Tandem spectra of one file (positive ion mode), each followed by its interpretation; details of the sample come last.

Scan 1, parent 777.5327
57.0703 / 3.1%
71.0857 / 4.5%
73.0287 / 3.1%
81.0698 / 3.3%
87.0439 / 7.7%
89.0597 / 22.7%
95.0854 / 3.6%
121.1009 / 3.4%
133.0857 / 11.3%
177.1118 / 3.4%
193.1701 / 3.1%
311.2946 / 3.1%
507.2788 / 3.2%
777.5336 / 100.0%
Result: Ion C39H78NaO13+, likely [M+Na]+ of C39H78O13; structure open. Another ion of the same compound would help confirm this. Confidence 0.73. It comes off at 491 s.
Peak assignments: 57.0703 C4H9+; 71.0857 C5H11+; 73.0287 C3H5O2+; 81.0698 C6H9+; 87.0439 C4H7O2+; 89.0597 C4H9O2+; 95.0854 C7H11+; 121.1009 C9H13+; 177.1118 C8H17O4+; 311.2946 C20H39O2+; 507.2788 C22H44NaO11+; 777.5336 precursor

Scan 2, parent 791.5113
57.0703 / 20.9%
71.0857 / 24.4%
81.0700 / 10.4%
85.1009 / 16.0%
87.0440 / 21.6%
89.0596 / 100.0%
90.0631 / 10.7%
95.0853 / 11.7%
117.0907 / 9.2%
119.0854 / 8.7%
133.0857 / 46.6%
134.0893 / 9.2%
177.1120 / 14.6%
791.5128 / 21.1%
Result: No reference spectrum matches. Formula: undetermined. By mass alone: 119.0854 C9H11+, 95.0853 C7H11+, 89.0596 C4H9O2+, 87.0440 C4H7O2+, 85.1009 C6H13+, 81.0700 C6H9+, 71.0857 C5H11+, 57.0703 C4H9+. Possible markers: 89.0596 (polyethylene glycol unit). It comes off at 492 s.

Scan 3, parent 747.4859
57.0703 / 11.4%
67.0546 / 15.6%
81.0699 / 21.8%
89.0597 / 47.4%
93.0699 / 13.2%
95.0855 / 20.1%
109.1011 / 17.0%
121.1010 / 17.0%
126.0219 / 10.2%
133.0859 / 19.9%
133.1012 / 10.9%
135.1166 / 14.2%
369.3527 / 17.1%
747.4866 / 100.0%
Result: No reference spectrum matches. Tentative formulas, best first: C39H71O13+ (score 0.36, explains 96%). By mass alone: 135.1166 C10H15+, 121.1010 C9H13+, 109.1011 C8H13+, 95.0855 C7H11+, 93.0699 C7H9+, 89.0597 C4H9O2+, 81.0699 C6H9+, 67.0546 C5H7+, 57.0703 C4H9+. Possible markers: 89.0597 (polyethylene glycol unit). It comes off at 493 s.

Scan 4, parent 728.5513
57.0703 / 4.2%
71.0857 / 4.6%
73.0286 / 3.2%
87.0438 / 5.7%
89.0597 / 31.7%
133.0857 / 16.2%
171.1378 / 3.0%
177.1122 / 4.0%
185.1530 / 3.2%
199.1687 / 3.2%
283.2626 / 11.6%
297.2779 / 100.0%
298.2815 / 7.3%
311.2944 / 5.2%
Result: Ion C37H78NO12+, likely [M+NH4]+ of C37H74O12; structure open. Confidence 0.84. It comes off at 493 s.
Peak assignments: 57.0703 C4H9+; 71.0857 C5H11+; 87.0438 C4H7O2+; 89.0597 C4H9O2+; 177.1122 C8H17O4+; 283.2626 C18H35O2+; 297.2779 C19H37O2+; 311.2944 C20H39O2+
Candidates for C37H74O12 [M+NH4]+, with the chance of each: CCCCCCCCCCCCCCCCC(=O)OCCOCCOCCOCCOCCOCCOCCOCCOCCOCCO (in silico) (19%); not listed (81%)

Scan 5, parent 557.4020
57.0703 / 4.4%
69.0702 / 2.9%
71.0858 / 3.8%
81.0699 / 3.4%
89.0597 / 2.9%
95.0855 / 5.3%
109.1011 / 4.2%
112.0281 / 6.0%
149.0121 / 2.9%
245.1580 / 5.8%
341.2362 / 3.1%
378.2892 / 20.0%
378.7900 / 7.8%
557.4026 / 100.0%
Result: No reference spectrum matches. Formula: undetermined. By mass alone: 109.1011 C8H13+, 95.0855 C7H11+, 89.0597 C4H9O2+, 81.0699 C6H9+, 71.0858 C5H11+, 69.0702 C5H9+, 57.0703 C4H9+. It comes off at 494 s.

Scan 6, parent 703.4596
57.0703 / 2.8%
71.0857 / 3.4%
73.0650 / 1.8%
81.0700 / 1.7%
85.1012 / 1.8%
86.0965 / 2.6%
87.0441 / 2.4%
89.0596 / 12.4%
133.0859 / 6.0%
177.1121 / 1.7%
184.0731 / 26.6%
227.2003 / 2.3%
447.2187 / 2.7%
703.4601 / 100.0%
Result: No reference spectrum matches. Formula: undetermined. By mass alone: 89.0596 C4H9O2+, 87.0441 C4H7O2+, 86.0965 C5H12N+, 85.1012 C6H13+, 81.0700 C6H9+, 73.0650 C4H9O+, 71.0857 C5H11+, 57.0703 C4H9+. Possible markers: 89.0596 (polyethylene glycol unit). It comes off at 494 s.

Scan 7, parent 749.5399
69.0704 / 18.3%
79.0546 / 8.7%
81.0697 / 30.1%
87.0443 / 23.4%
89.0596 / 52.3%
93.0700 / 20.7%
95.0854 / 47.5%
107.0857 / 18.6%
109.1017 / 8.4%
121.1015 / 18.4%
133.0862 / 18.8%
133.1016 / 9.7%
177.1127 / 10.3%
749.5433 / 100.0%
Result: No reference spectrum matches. Tentative formulas, best first: C40H77O12+ (score 0.42, explains 97%). By mass alone: 121.1015 C9H13+, 109.1017 C8H13+, 107.0857 C8H11+, 95.0854 C7H11+, 93.0700 C7H9+, 89.0596 C4H9O2+, 87.0443 C4H7O2+, 81.0697 C6H9+, 79.0546 C6H7+, 69.0704 C5H9+. Possible markers: 89.0596 (polyethylene glycol unit). It comes off at 494 s.

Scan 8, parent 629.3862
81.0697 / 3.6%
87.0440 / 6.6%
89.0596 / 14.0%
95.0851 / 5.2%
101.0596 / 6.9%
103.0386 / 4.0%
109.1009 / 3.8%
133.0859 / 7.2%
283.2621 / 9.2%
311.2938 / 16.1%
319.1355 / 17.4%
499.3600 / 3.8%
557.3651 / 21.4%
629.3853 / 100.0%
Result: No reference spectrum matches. Tentative formulas, best first: C31H58NaO11+ (score 0.13, explains 93%). By mass alone: 109.1009 C8H13+, 103.0386 C4H7O3+, 95.0851 C7H11+, 89.0596 C4H9O2+, 87.0440 C4H7O2+, 81.0697 C6H9+. Possible markers: 89.0596 (polyethylene glycol unit). It comes off at 496 s.

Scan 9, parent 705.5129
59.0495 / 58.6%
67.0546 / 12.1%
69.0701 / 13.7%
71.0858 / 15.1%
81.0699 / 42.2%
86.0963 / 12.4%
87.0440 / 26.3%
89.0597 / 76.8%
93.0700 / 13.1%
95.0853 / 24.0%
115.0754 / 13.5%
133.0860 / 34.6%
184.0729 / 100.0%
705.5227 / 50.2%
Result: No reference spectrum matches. Tentative formulas, best first: C37H74N2O8P+ (score 0.08, explains 100%). By mass alone: 95.0853 C7H11+, 93.0700 C7H9+, 89.0597 C4H9O2+, 87.0440 C4H7O2+, 86.0963 C5H12N+, 81.0699 C6H9+, 71.0858 C5H11+, 69.0701 C5H9+, 67.0546 C5H7+, 59.0495 C3H7O+. Possible markers: 89.0597 (polyethylene glycol unit). It comes off at 496 s.

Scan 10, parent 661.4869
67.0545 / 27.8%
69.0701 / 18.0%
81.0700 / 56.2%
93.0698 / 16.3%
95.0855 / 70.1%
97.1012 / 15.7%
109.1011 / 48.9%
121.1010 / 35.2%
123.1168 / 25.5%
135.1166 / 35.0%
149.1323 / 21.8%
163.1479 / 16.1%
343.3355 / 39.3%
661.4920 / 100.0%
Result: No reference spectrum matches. Tentative formulas, best first: C36H69O10+ (score 0.60, explains 96%). If right, neutral C36H68O10, [M+H]+. Assuming C36H69O10+: peaks explained: 343.3355 C25H43+, 163.1479 C12H19+, 149.1323 C11H17+, 135.1166 C10H15+, 123.1168 C9H15+, 121.1010 C9H13+, 109.1011 C8H13+, 97.1012 C7H13+, 95.0855 C7H11+, 93.0698 C7H9+, 81.0700 C6H9+, 69.0701 C5H9+, 67.0545 C5H7+. It comes off at 497 s.

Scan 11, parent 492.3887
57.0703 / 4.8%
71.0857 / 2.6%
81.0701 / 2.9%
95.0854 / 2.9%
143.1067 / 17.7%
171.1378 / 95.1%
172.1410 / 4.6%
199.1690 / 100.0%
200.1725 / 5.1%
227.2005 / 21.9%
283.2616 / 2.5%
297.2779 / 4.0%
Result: Tentatively 2-[2-[2-(2-octanoyloxyethoxy)ethoxy]ethoxy]ethyl decanoate, CCCCCCCCCC(=O)OCCOCCOCCOCCOC(=O)CCCCCCC or a related isomer (C26H50O7, [M+NH4]+). Confidence 0.50. It comes off at 497 s.
Peak assignments: 57.0703 C4H9+; 143.1067 C8H15O2+; 171.1378 C10H19O2+; 199.1690 C12H23O2+; 227.2005 C14H27O2+; 297.2779 C19H37O2+
Candidates for C26H50O7 [M+NH4]+, with the chance of each: 2-[2-[2-(2-octanoyloxyethoxy)ethoxy]ethoxy]ethyl decanoate, CCCCCCCCCC(=O)OCCOCCOCCOCCOC(=O)CCCCCCC (16%); CCCCCCCCCC(=O)OCCOCCOCCOCCOC(=O)C(CC)CCCC (9%); CCCCCCCCCCCC(=O)OCCOCCOCCOCCOC(=O)CCCCC (5%); CCC(CO)(COC(=O)CCCCCCCCCO)COC(=O)CCCCCCCCCO (5%); not listed (65%)

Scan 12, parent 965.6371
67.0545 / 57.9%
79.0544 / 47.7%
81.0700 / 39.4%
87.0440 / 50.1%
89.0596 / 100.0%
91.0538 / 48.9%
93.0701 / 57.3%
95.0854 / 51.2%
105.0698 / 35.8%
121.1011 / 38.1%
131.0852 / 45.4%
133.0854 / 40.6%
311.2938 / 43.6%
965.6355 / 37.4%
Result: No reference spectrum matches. Formula: undetermined. By mass alone: 131.0852 C10H11+, 121.1011 C9H13+, 105.0698 C8H9+, 95.0854 C7H11+, 93.0701 C7H9+, 91.0538 C7H7+, 89.0596 C4H9O2+, 87.0440 C4H7O2+, 81.0700 C6H9+, 79.0544 C6H7+, 67.0545 C5H7+. Possible markers: 91.0538 (benzyl or tropylium), 89.0596 (polyethylene glycol unit). It comes off at 498 s.

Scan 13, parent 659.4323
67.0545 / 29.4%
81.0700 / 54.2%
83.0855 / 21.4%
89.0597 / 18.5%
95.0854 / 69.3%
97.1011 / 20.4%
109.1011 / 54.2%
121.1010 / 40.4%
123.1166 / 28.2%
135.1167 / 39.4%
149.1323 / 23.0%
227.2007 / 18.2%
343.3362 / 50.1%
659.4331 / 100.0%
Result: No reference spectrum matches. Tentative formulas, best first: C35H63O11+ (score 0.22, explains 100%). By mass alone: 149.1323 C11H17+, 135.1167 C10H15+, 123.1166 C9H15+, 121.1010 C9H13+, 109.1011 C8H13+, 97.1011 C7H13+, 95.0854 C7H11+, 89.0597 C4H9O2+, 83.0855 C6H11+, 81.0700 C6H9+, 67.0545 C5H7+. Possible markers: 89.0597 (polyethylene glycol unit). It comes off at 498 s.

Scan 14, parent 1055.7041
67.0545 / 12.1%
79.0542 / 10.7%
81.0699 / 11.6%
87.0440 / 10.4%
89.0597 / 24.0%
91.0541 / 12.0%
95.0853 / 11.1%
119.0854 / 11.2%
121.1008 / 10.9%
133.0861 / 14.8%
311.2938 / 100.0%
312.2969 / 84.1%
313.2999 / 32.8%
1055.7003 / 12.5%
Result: Ion C52H104NaO19+, likely [M+Na]+ of C52H104O19; structure open. Another ion of the same compound would help confirm this. Confidence 0.86. It comes off at 499 s.
Peak assignments: 67.0545 C5H7+; 79.0542 C6H7+; 81.0699 C6H9+; 87.0440 C4H7O2+; 89.0597 C4H9O2+; 91.0541 C7H7+; 95.0853 C7H11+; 119.0854 C9H11+; 121.1008 C9H13+; 311.2938 C20H39O2+; 1055.7003 precursor

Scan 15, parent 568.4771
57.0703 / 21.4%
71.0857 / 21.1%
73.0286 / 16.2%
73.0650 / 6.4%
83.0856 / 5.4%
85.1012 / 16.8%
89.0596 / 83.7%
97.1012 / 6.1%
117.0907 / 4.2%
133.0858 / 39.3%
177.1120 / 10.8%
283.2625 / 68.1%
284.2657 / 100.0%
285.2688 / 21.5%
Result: The ion is C30H66NO8+. Likely class: Organooxygen compounds. Confidence 0.99. It comes off at 500 s.
Peak assignments: 57.0703 C4H9+; 71.0857 C5H11+; 73.0286 C3H5O2+; 73.0650 C4H9O+; 83.0856 C6H11+; 85.1012 C6H13+; 97.1012 C7H13+; 117.0907 C6H13O2+; 283.2625 C18H35O2+

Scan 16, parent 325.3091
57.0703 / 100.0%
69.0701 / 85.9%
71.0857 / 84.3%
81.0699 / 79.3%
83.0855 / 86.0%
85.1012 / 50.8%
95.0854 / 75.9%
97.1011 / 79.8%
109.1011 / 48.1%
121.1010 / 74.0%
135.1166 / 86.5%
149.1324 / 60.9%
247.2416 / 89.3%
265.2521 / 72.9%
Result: Ion C21H41O2+, likely [M+H]+ of C21H40O2; structure open. Likely class: Fatty Acyls. Confidence 0.80. It comes off at 500 s.
Peak assignments: 57.0703 C4H9+; 69.0701 C5H9+; 71.0857 C5H11+; 81.0699 C6H9+; 83.0855 C6H11+; 85.1012 C6H13+; 95.0854 C7H11+; 97.1011 C7H13+; 109.1011 C8H13+; 121.1010 C9H13+; 135.1166 C10H15+; 149.1324 C11H17+; 247.2416 C18H31+ (C3H10O2 lost); 265.2521 C18H33O+ (C3H8O lost)

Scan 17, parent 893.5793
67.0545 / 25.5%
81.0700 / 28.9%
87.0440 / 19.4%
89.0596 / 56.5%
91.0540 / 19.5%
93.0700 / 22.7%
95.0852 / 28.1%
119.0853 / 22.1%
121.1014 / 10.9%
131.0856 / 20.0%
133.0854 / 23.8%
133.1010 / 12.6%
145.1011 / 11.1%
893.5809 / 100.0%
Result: Tentatively CCCCCCCCCCCCCCCCCC(=O)OCCOCCOCCOCCOCCOCCOCCOCCOCCOCCOCCOCCOCC(=O)O or a related isomer (C44H86O16, [M+Na]+). Likely class: Carboxylic acids and derivatives. Another ion of the same compound would help confirm this. Confidence 0.62. It comes off at 501 s.
Peak assignments: 67.0545 C5H7+; 81.0700 C6H9+; 87.0440 C4H7O2+; 89.0596 C4H9O2+; 91.0540 C7H7+; 93.0700 C7H9+; 95.0852 C7H11+; 119.0853 C9H11+; 121.1014 C9H13+; 131.0856 C10H11+; 145.1011 C11H13+; 893.5809 precursor

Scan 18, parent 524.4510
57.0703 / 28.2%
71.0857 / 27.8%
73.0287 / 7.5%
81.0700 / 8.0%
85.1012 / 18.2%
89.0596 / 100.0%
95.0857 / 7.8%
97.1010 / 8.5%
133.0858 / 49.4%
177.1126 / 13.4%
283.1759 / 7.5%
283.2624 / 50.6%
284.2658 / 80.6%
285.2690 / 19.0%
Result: Tentatively CCCCCCCCCCCCCCCCOCCOCCOCCOCCOCCOCCO or a related isomer (C28H58O7, [M+NH4]+). Likely class: Organooxygen compounds. Confidence 0.52. It comes off at 502 s.
Peak assignments: 57.0703 C4H9+; 71.0857 C5H11+; 73.0287 C3H5O2+; 81.0700 C6H9+; 85.1012 C6H13+; 95.0857 C7H11+; 97.1010 C7H13+; 283.1759 C12H27O7+; 283.2624 C18H35O2+
Candidates for C28H58O7 [M+NH4]+, with the chance of each: CCCCCCCCCCCCCCCCOCCOCCOCCOCCOCCOCCO (38%); not listed (62%)

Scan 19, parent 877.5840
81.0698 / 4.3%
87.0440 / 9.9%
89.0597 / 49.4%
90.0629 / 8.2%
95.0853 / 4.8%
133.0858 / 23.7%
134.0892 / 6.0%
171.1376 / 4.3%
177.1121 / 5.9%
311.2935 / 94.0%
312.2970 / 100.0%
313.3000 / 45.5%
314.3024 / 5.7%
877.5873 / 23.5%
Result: Tentative composition C44H86NaO15+. Another ion of the same compound would help confirm this. Confidence 0.87. It comes off at 502 s.
Peak assignments: 81.0698 C6H9+; 87.0440 C4H7O2+; 89.0597 C4H9O2+; 95.0853 C7H11+; 171.1376 C10H19O2+; 177.1121 C8H17O4+; 311.2935 C20H39O2+; 877.5873 precursor

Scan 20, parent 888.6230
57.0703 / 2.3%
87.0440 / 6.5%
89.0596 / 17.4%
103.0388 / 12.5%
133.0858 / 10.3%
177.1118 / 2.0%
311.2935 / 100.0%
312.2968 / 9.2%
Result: Tentatively CCCCCCCCCCCCCCCCCC(=O)OCCOCCOCCOCCOCCOCCOCCOCCOCCOCCOCCOCCOCC(=O)O or a related isomer (C44H86O16, [M+NH4]+). Likely class: Carboxylic acids and derivatives. Confidence 0.68. It comes off at 502 s.
Peak assignments: 87.0440 C4H7O2+; 89.0596 C4H9O2+; 103.0388 C4H7O3+; 311.2935 C20H39O2+
Candidates for C44H86O16 [M+NH4]+, with the chance of each: CCCCCCCCCCCCCCCCCC(=O)OCCOCCOCCOCCOCCOCCOCCOCCOCCOCCOCCOCCOCC(=O)O (68%); not listed (32%)

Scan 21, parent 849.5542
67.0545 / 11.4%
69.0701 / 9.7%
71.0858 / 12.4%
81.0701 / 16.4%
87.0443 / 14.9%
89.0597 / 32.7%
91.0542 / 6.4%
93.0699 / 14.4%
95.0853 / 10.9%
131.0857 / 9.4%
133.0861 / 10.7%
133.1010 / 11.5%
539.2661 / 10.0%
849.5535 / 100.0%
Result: Ion C42H82NaO15+, likely [M+Na]+ of C42H82O15; structure open. This scan alone may not settle the call. Confidence 0.87. It comes off at 503 s.
Peak assignments: 67.0545 C5H7+; 69.0701 C5H9+; 71.0858 C5H11+; 81.0701 C6H9+; 87.0443 C4H7O2+; 89.0597 C4H9O2+; 91.0542 C7H7+; 93.0699 C7H9+; 95.0853 C7H11+; 131.0857 C10H11+; 849.5535 precursor
Candidates for C42H82O15 [M+Na]+, with the chance of each: CCCCCCCCCCCCCCCCCC(=O)OCCOCCOCCOCCOCCOCCOCCOCCOCCOCCOCCOCC(=O)O (39%); not listed (61%)

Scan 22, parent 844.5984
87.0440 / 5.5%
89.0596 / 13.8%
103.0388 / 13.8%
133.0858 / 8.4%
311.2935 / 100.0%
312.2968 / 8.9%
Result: Tentatively CCCCCCCCCCCCCCCCCC(=O)OCCOCCOCCOCCOCCOCCOCCOCCOCCOCCOCCOCC(=O)O or a related isomer (C42H82O15, [M+NH4]+). Likely class: Carboxylic acids and derivatives. Confidence 0.69. It comes off at 503 s.
Peak assignments: 87.0440 C4H7O2+; 89.0596 C4H9O2+; 103.0388 C4H7O3+; 311.2935 C20H39O2+
Candidates for C42H82O15 [M+NH4]+, with the chance of each: CCCCCCCCCCCCCCCCCC(=O)OCCOCCOCCOCCOCCOCCOCCOCCOCCOCCOCCOCC(=O)O (69%); not listed (31%)

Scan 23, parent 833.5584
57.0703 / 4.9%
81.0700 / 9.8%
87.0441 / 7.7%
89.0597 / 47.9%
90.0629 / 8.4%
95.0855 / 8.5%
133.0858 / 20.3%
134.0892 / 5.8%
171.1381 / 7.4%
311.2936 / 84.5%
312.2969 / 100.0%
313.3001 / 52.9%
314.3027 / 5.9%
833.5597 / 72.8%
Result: Tentative composition C42H82NaO14+. Another ion of the same compound would help confirm this. It comes off at 503 s.

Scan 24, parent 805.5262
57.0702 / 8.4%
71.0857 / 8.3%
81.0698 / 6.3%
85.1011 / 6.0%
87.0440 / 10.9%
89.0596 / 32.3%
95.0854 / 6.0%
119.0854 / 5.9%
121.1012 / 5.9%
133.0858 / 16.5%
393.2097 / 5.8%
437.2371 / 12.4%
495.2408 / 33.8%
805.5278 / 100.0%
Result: Tentatively CCCCCCCCCCCCCCCCCC(=O)OCCOCCOCCOCCOCCOCCOCCOCCOCCOCCOCC(=O)O or a related isomer (C40H78O14, [M+Na]+). Confidence 0.54. It comes off at 504 s.
Peak assignments: 57.0702 C4H9+; 71.0857 C5H11+; 81.0698 C6H9+; 85.1011 C6H13+; 87.0440 C4H7O2+; 89.0596 C4H9O2+; 95.0854 C7H11+; 119.0854 C9H11+; 121.1012 C9H13+; 805.5278 precursor
Candidates for C40H78O14 [M+Na]+, with the chance of each: CCCCCCCCCCCCCCCCCC(=O)OCCOCCOCCOCCOCCOCCOCCOCCOCCOCCOCC(=O)O (54%); not listed (46%)

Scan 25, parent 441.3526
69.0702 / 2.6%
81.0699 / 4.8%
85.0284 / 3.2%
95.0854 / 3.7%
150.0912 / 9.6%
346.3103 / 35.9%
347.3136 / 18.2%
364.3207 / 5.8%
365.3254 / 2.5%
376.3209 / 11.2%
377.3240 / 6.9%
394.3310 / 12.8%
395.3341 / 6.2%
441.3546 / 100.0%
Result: The ion is C24H50NaO5+. Another ion of the same compound would help confirm this. It comes off at 504 s.

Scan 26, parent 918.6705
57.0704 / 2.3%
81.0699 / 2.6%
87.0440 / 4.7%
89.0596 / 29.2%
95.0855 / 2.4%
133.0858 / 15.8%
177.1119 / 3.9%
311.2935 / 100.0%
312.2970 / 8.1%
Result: [M+NH4]+ of C46H92O16; probably CCCCCCCCCCCCCCCCCC(=O)OCCOCCOCCOCCOCCOCCOCCOCCOCCOCCOCCOCCOCCOCCO or a near isomer. Likely class: Fatty Acyls. Confidence 0.70. It comes off at 505 s.
Peak assignments: 87.0440 C4H7O2+; 89.0596 C4H9O2+; 311.2935 C20H39O2+
Candidates for C46H92O16 [M+NH4]+, with the chance of each: CCCCCCCCCCCCCCCCCC(=O)OCCOCCOCCOCCOCCOCCOCCOCCOCCOCCOCCOCCOCCOCCO (70%); not listed (30%)

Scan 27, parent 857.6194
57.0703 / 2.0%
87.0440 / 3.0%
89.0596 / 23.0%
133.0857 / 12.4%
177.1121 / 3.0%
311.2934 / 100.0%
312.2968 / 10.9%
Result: Tentative composition C44H89O15+. Confidence 0.73. It comes off at 505 s.
Peak assignments: 89.0596 C4H9O2+; 311.2934 C20H39O2+

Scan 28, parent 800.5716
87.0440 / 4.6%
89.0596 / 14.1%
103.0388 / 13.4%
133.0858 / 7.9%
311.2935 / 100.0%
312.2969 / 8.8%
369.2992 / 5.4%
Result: [M+NH4]+ of C40H78O14; probably CCCCCCCCCCCCCCCCCC(=O)OCCOCCOCCOCCOCCOCCOCCOCCOCCOCCOCC(=O)O or a near isomer. Likely class: Carboxylic acids and derivatives. Confidence 0.74. It comes off at 506 s.
Peak assignments: 87.0440 C4H7O2+; 89.0596 C4H9O2+; 103.0388 C4H7O3+; 311.2935 C20H39O2+; 369.2992 C22H41O4+
Candidates for C40H78O14 [M+NH4]+, with the chance of each: CCCCCCCCCCCCCCCCCC(=O)OCCOCCOCCOCCOCCOCCOCCOCCOCCOCCOCC(=O)O (74%); not listed (26%)

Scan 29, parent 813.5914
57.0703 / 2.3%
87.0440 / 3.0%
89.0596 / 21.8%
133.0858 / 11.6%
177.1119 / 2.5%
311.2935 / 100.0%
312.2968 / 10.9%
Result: Tentatively CCCCCCCCCCCCCCCCCC(=O)OCCOCCOCCOCCOCCOCCOCCOCCOCCOCCOCCOCCO or a related isomer (C42H84O14, [M+H]+). Likely class: Fatty Acyls. Confidence 0.68. It comes off at 506 s.
Peak assignments: 89.0596 C4H9O2+; 311.2935 C20H39O2+
Candidates for C42H84O14 [M+H]+, with the chance of each: CCCCCCCCCCCCCCCCCC(=O)OCCOCCOCCOCCOCCOCCOCCOCCOCCOCCOCCOCCO (68%); not listed (32%)

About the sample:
Species: Homo sapiens
MS platform: Q Exactive
Study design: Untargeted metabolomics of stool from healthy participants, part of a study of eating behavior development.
Run details: extract: ethanol-water (9:1); method: C18 RP-UHPLC, Q Exactive, positive mode; clinical group: healthy; material: stool
Data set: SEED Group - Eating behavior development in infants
